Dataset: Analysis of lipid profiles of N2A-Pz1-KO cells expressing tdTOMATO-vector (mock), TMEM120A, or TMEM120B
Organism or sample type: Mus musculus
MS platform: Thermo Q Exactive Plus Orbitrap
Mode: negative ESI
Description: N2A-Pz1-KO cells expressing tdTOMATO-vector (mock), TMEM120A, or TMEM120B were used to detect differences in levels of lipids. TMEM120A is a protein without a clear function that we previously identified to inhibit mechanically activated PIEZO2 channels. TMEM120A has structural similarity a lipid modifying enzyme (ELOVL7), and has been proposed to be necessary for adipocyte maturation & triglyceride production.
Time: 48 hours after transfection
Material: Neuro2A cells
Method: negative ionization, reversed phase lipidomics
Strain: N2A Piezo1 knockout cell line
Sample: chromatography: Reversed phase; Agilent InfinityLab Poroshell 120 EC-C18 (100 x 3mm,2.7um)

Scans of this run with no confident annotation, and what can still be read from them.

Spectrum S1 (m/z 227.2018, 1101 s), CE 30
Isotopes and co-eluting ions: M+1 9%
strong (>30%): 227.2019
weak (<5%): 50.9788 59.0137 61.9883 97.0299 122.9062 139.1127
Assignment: Assigned ions: 139.1127 C9H15O-, 59.0137 C2H3O2-. The ion is C14H27O2-.

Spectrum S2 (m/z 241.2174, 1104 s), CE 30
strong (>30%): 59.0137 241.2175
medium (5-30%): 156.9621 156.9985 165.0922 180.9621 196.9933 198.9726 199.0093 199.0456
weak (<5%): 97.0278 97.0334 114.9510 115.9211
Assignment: C15H29O2-; most likely C15H30O2 as [M-H]-. No structure assigned. The spectrum may be mixed.

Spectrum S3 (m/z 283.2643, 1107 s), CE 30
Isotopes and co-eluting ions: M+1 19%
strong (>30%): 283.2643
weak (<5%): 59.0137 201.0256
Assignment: The ion is C18H35O2-.

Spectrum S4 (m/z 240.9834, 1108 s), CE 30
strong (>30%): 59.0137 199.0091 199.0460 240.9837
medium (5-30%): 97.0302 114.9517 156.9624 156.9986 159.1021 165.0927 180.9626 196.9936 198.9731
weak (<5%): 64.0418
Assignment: Formula: undetermined. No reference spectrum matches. The spectrum may be mixed.

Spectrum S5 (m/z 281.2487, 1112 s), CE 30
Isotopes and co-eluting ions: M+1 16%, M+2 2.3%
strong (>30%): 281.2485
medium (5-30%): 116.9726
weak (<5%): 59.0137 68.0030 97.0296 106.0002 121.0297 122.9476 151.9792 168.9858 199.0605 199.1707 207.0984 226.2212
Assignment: Ion formula probably C18H33O2-.

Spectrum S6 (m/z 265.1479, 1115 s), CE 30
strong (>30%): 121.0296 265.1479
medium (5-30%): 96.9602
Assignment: Ion formula probably C12H25O4S-. The spectrum may be mixed.

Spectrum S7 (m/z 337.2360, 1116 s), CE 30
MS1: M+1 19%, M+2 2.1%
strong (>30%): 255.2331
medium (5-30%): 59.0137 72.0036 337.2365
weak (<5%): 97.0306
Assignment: Ion formula probably C18H34NaO4-. Another ion of the same compound would help confirm this. Confidence 0.73.

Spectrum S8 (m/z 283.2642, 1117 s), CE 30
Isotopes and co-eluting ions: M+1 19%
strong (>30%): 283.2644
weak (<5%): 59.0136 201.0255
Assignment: The ion is C18H35O2-.

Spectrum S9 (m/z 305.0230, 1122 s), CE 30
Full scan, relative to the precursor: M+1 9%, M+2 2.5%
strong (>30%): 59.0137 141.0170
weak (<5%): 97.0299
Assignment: Reads as salt cluster ion (C8H12O8Na3-). Confidence 0.96.

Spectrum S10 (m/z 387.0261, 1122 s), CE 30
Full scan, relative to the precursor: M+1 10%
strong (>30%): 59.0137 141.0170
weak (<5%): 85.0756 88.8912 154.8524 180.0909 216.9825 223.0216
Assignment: Reads as salt cluster ion (C10H15O10Na4-). Confidence 0.86.

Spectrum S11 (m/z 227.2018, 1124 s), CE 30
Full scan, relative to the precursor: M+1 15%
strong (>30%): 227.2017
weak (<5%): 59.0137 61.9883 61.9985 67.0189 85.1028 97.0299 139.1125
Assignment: Fragment formulas: 139.1125 C9H15O-, 85.1028 C6H13-, 59.0137 C2H3O2-. The ion is C14H27O2-. Confidence 0.99.

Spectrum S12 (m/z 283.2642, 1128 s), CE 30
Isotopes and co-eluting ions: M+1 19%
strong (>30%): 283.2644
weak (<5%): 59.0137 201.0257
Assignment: The ion is C18H35O2-.

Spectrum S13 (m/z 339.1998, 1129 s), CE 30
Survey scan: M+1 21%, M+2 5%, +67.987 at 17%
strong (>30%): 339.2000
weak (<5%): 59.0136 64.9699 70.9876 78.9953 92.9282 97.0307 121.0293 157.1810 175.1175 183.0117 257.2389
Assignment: Ion formula probably C19H31O3S-. Confidence 0.58.
Ranked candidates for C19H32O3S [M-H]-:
4-tridecylbenzenesulfonic acid, CCCCCCCCCCCCCc1ccc(S(=O)(=O)O)cc1 (7%)
4-tridecan-3-ylbenzenesulfonic acid, CCCCCCCCCCC(CC)c1ccc(S(=O)(=O)O)cc1 (5%)
none of these (88%)

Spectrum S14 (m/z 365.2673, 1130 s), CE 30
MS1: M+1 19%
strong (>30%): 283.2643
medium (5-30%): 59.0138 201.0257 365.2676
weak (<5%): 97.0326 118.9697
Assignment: Fragments with one fitting formula: 59.0138 C2H3O2-. Ranked ion formulas (unconfirmed): C20H36F3O2- 0.11. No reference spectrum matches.

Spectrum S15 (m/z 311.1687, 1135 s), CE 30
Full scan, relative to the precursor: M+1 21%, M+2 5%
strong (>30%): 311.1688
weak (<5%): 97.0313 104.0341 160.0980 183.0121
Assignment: Ion formula probably C17H27O3S-. Confidence 0.64.
Ranked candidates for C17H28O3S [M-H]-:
C11-LAS, CCCCCCC(CCCC)c1ccc(S(=O)(=O)O)cc1 (24%)
4-undecan-3-ylbenzenesulfonic acid, CCCCCCCCC(CC)c1ccc(S(=O)(=O)O)cc1 (8%)
4-undecylbenzenesulfonic acid, CCCCCCCCCCCc1ccc(S(=O)(=O)O)cc1 (4%)
none of these (64%)

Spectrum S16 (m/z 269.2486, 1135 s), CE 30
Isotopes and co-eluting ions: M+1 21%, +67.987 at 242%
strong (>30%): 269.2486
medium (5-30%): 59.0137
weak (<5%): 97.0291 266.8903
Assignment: Ion formula probably C17H33O2-.

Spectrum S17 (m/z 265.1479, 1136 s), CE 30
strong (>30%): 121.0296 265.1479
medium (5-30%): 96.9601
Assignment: The ion is C12H25O4S-. The spectrum may be mixed.

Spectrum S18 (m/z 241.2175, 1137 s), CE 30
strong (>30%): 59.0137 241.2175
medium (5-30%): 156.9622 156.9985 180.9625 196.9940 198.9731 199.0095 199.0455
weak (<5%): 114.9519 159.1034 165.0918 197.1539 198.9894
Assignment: C15H29O2-; most likely C15H30O2 as [M-H]-. No structure assigned. The spectrum may be mixed.

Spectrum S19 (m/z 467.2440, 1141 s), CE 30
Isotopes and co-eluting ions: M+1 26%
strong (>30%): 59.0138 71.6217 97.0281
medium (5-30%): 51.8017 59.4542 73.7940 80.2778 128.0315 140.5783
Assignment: Ion formula probably C28H35O6-.

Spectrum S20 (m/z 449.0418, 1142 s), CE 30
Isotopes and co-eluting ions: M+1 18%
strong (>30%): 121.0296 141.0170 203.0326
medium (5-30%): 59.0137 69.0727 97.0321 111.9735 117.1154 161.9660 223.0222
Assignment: Fragments with one fitting formula: 117.1154 C4H13N4-, 59.0137 C2H3O2-. Formula: undetermined. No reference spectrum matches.

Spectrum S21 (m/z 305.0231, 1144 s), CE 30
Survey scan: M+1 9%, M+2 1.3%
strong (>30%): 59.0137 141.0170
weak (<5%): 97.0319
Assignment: Reads as salt cluster ion (C8H12O8Na3-). Confidence 0.96.

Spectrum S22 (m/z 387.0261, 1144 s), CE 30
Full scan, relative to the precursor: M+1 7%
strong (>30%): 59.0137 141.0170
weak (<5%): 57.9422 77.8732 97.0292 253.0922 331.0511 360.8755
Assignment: Reads as salt cluster ion (C10H15O10Na4-). Confidence 0.85.

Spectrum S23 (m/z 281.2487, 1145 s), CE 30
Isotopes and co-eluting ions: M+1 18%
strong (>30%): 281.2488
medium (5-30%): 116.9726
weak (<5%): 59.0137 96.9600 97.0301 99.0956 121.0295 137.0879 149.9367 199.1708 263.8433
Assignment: Ion formula probably C18H33O2-.

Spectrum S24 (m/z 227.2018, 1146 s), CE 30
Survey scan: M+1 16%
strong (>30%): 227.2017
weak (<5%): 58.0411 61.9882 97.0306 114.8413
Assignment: Ion formula probably C14H27O2-.

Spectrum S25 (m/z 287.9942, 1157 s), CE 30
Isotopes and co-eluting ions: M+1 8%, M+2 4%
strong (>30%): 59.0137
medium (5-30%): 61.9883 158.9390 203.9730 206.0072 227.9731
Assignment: Fragments with one fitting formula: 59.0137 C2H3O2-. Ranked ion formulas (unconfirmed): C6H11NO8PS- 0.16. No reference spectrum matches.

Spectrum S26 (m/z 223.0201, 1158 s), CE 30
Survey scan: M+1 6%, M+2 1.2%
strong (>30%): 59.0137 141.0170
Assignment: Reads as salt cluster ion (C6H9O6Na2-). Confidence 0.97.

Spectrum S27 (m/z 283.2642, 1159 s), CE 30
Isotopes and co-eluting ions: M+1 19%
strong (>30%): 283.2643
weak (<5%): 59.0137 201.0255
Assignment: The ion is C18H35O2-.

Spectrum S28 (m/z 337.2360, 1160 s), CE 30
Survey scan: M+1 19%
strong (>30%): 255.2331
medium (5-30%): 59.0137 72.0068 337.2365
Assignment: Ion formula probably C18H34NaO4-. Another ion of the same compound would help confirm this. Confidence 0.79.

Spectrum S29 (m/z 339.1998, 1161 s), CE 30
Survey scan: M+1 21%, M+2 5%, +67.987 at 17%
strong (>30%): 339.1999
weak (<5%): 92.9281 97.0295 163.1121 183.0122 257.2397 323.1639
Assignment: Ion formula probably C19H31O3S-. Confidence 0.58.
Ranked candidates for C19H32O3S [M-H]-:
4-tridecylbenzenesulfonic acid, CCCCCCCCCCCCCc1ccc(S(=O)(=O)O)cc1 (7%)
4-tridecan-3-ylbenzenesulfonic acid, CCCCCCCCCCC(CC)c1ccc(S(=O)(=O)O)cc1 (5%)
none of these (88%)
